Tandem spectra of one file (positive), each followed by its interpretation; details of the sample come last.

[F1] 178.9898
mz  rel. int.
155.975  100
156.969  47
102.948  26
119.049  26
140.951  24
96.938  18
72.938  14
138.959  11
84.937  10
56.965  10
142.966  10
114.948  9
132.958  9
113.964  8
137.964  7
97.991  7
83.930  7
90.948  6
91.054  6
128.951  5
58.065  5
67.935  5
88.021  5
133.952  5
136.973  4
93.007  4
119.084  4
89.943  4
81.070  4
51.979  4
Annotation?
Reads as inorganic or metal-containing ion. Elutes at 6.2 min.

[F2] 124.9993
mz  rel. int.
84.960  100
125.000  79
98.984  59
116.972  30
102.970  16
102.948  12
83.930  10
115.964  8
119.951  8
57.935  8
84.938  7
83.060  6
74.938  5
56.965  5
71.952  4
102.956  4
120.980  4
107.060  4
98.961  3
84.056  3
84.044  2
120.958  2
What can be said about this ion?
Reads as inorganic or metal-containing ion. Elutes at 6.2 min.

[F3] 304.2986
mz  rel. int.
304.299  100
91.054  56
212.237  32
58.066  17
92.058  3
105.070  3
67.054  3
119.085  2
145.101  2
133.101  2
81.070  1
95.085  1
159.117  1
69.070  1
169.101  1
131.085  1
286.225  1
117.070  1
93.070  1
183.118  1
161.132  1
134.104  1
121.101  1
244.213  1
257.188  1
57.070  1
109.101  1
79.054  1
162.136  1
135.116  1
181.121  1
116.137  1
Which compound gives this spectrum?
[M]+ of C21H38N; probably Benzododecinium, CCCCCCCCCCCC[N+](C)(C)Cc1ccccc1 or a near isomer. Elutes at 6.2 min.
Annotated peaks: 58.066: C3H8N+ | 67.054: C5H7+ | 91.054: C7H7+ | 105.070: C8H9+ | 119.085: C9H11+ | 145.101: C11H13+ | 212.237: C14H30N+ (loss of C7H8) | 304.299: C21H38N+ precursor
Ranked candidates for C21H38N [M]+: Benzododecinium, CCCCCCCCCCCC[N+](C)(C)Cc1ccccc1, p=0.74 | not listed, p=0.26

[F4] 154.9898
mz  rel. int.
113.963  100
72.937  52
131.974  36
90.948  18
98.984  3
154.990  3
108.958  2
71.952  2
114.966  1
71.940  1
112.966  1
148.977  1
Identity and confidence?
Reads as inorganic or metal-containing ion. Elutes at 6.3 min.

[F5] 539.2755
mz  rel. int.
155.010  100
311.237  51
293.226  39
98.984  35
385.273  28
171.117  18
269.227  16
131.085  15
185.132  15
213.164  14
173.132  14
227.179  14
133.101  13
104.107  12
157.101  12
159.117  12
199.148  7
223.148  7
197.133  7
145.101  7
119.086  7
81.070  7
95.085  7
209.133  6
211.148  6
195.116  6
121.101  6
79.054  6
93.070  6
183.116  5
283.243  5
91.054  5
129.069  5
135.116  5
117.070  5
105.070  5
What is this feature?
Ion formula probably C28H44O8P+. Another ion of the same compound would help confirm this. Elutes at 6.3 min.
Annotated peaks: 79.054: C6H7+ | 81.070: C6H9+ | 91.054: C7H7+ | 93.070: C7H9+ | 95.085: C7H11+ | 98.984: H4O4P+ | 105.070: C8H9+ | 117.070: C9H9+ | 119.086: C9H11+ | 121.101: C9H13+ | 129.069: C10H9+ | 131.085: C10H11+ | 133.101: C10H13+ | 135.116: C10H15+ | 145.101: C11H13+ | 155.010: C3H8O5P+ | 157.101: C12H13+ | 159.117: C12H15+ | 171.117: C13H15+ | 173.132: C13H17+ | 183.116: C14H15+ | 185.132: C14H17+ | 195.116: C15H15+ | 197.133: C15H17+ | 199.148: C15H19+ | 209.133: C16H17+ | 211.148: C16H19+ | 213.164: C16H21+ | 223.148: C17H19+ | 227.179: C17H23+ | 269.227: C20H29+ | 293.226: C22H29+ | 311.237: C22H31O+ | 385.273: C25H37O3+

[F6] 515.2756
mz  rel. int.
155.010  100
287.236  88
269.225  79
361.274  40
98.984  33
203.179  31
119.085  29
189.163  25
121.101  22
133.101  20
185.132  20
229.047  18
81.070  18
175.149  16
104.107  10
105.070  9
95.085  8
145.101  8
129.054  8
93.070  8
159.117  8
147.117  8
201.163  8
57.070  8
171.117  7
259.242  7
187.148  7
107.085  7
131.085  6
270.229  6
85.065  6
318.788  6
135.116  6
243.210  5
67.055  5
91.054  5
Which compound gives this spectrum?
Ion formula probably C26H44O8P+. Elutes at 6.3 min.
Annotated peaks: 57.070: C4H9+ | 67.055: C5H7+ | 81.070: C6H9+ | 85.065: C5H9O+ | 91.054: C7H7+ | 93.070: C7H9+ | 95.085: C7H11+ | 98.984: H4O4P+ | 105.070: C8H9+ | 107.085: C8H11+ | 119.085: C9H11+ | 121.101: C9H13+ | 129.054: C6H9O3+ | 131.085: C10H11+ | 133.101: C10H13+ | 135.116: C10H15+ | 145.101: C11H13+ | 147.117: C11H15+ | 155.010: C3H8O5P+ | 159.117: C12H15+ | 171.117: C13H15+ | 175.149: C13H19+ | 185.132: C14H17+ | 187.148: C14H19+ | 189.163: C14H21+ | 201.163: C15H21+ | 203.179: C15H23+ | 229.047: C6H14O7P+ | 243.210: C18H27+ | 259.242: C19H31+ | 269.225: C20H29+ | 287.236: C20H31O+ | 361.274: C23H37O3+

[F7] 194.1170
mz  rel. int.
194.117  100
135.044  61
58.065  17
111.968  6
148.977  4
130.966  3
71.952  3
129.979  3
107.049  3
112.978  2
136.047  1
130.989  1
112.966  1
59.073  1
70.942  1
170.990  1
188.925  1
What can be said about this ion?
Ion formula C11H16NO2+; adduct and structure open. A better scan would help confirm this. Elutes at 6.3 min.
Annotated peaks: 58.065: C3H8N+ | 107.049: C7H7O+ (loss of C4H9NO) | 135.044: C8H7O2+ (loss of C3H9N) | 194.117: C11H16NO2+ precursor
Ranked candidates for C11H16NO2 [M]+: (4-carboxyphenyl)methyl-trimethylazanium, C[N+](C)(C)Cc1ccc(C(=O)O)cc1, p=0.34 | not listed, p=0.66

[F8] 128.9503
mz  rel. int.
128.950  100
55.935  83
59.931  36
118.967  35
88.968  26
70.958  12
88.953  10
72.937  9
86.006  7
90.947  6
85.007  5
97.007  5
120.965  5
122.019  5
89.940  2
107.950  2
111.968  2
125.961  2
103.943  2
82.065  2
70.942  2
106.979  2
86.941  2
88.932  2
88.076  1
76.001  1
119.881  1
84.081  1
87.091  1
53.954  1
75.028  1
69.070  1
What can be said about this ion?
Reads as inorganic or metal-containing ion. Elutes at 6.3 min.

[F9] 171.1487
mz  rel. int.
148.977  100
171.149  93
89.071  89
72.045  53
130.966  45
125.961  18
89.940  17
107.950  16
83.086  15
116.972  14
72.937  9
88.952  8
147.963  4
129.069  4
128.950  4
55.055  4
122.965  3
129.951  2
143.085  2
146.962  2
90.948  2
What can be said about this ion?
Ion formula probably C9H19N2O+. Elutes at 6.3 min.

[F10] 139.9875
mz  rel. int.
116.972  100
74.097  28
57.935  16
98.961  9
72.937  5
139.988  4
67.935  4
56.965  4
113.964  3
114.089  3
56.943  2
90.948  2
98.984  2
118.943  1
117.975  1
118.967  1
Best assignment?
Reads as inorganic or metal-containing ion. Elutes at 6.3 min.

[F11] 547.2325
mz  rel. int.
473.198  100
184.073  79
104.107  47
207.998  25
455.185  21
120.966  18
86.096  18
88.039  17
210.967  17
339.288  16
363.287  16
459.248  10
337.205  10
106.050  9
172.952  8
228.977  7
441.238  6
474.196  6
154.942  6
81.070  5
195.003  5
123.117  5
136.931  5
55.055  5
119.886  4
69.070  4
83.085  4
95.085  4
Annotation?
Fragments with one fitting formula: 123.117 C9H15+, 106.050 C3H8NO3+, 104.107 C5H14NO+, 88.039 C3H6NO2+, 86.096 C5H12N+, 81.070 C6H9+. No formula scored well. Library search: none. Elutes at 6.3 min.

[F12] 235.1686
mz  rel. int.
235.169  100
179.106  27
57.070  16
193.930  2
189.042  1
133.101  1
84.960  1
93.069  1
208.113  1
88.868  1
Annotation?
[M+H]+ of C15H22O2, probably 3,5-Ditert-butyl-4-hydroxybenzaldehyde, CC(C)(C)c1cc(C=O)cc(C(C)(C)C)c1O. Elutes at 6.3 min.
Annotated peaks: 57.070: C4H9+ (*C(C)(C)C) | 179.106: C11H15O2+ (*c1cc(C=O)cc(C(C)(C)C)c1O) | 235.169: C15H23O2+ precursor
Ranked candidates for C15H22O2 [M+H]+: 3,5-Ditert-butyl-4-hydroxybenzaldehyde, CC(C)(C)c1cc(C=O)cc(C(C)(C)C)c1O, p=0.87 | 3,5-Di-tert-butylsalicylaldehyde, CC(C)(C)c1cc(C=O)c(O)c(C(C)(C)C)c1, p=0.06 | not listed, p=0.07

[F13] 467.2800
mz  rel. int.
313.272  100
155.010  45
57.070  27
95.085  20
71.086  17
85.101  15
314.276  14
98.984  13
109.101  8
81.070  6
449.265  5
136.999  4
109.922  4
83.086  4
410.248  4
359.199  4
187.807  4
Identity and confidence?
Fragments with one fitting formula: 109.101 C8H13+, 95.085 C7H11+, 85.101 C6H13+, 81.070 C6H9+, 71.086 C5H11+, 57.070 C4H9+. No formula scored well. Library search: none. Elutes at 6.3 min.

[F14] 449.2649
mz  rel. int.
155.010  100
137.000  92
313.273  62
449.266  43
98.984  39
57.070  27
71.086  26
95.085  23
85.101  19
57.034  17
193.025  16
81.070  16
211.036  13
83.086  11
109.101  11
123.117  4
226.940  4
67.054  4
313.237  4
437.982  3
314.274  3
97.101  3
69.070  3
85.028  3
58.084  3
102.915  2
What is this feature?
Fragments with one fitting formula: 109.101 C8H13+, 95.085 C7H11+, 85.101 C6H13+, 83.086 C6H11+, 81.070 C6H9+, 71.086 C5H11+, 57.070 C4H9+, 57.034 C3H5O+. Tentative formulas, best first: C22H42O7P+, score 0.36. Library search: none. Elutes at 6.4 min.

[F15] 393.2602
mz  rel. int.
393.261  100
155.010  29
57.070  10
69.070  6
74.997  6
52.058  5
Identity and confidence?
Tentatively the lipid MG 18:2;O (C21H38O5, [M+Na]+). Another ion of the same compound would help confirm this. Elutes at 6.4 min.
Annotated peaks: 57.070: C4H9+ | 69.070: C5H9+ | 393.261: C21H38NaO5+ precursor

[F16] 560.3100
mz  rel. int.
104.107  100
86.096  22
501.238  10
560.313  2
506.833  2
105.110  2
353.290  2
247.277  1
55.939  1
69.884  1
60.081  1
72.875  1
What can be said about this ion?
Likely the lipid LPC 18:1 (C26H52NO7P, [M+K]+). Elutes at 6.4 min.
Annotated peaks: 86.096: C5H12N+ | 104.107: C5H14NO+ | 501.238: C23H43KO7P+ (loss of C3H9N) | 560.313: C26H52KNO7P+ precursor

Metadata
Sample origin: Mus musculus
MS platform: Q Exactive
Preparation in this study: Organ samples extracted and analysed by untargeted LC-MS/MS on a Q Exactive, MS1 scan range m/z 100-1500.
Sex: female
Material: lung
Title: ABX 3D Mouse Plates 22-28
Accession: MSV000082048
